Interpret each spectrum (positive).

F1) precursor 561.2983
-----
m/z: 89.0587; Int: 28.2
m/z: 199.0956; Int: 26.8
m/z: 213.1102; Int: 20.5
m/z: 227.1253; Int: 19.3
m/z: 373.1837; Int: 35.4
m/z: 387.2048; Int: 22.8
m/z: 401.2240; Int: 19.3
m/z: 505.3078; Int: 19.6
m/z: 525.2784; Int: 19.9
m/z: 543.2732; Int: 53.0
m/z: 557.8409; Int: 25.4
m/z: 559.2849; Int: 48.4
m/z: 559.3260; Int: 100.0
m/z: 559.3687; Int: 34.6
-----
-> No confident match or formula. RT = 273 s

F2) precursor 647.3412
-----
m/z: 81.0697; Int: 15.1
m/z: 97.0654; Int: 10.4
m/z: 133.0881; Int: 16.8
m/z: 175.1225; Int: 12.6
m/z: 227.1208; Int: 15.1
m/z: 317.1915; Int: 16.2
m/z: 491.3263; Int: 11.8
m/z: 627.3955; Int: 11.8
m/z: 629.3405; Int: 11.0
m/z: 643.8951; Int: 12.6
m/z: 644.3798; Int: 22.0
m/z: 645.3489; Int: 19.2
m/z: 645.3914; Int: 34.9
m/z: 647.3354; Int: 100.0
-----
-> By mass alone: 97.0654 C6H9O+, 81.0697 C6H9+. RT = 347 s

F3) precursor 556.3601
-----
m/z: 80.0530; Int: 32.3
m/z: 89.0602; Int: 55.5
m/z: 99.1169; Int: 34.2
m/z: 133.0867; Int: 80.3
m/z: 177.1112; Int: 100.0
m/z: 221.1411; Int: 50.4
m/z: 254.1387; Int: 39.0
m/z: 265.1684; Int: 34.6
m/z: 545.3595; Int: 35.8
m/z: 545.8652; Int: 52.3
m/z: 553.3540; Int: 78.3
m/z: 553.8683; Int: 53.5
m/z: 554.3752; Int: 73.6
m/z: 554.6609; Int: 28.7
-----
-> By mass alone: 99.1169 C7H15+, 89.0602 C4H9O2+. Possible markers: 89.0602 (polyethylene glycol unit). RT = 360 s

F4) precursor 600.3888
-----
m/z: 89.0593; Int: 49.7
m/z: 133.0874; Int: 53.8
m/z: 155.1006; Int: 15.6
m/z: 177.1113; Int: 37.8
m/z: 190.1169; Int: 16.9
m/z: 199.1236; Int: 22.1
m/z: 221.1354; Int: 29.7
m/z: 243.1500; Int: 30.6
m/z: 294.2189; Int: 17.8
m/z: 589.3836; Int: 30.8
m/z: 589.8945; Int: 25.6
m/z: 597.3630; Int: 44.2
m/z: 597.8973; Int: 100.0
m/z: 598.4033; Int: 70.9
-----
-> By mass alone: 89.0593 C4H9O2+. Possible markers: 89.0593 (polyethylene glycol unit). RT = 360 s

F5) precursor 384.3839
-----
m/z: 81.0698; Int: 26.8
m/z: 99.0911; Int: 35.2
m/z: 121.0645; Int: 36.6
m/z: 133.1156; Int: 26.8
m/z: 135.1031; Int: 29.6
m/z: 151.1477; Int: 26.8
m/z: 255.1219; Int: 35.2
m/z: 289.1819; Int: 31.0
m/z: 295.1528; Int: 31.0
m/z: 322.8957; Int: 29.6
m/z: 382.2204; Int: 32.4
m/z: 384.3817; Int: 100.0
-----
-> Best ion formula, uncertain: C24H50NO2+. RT = 529 s
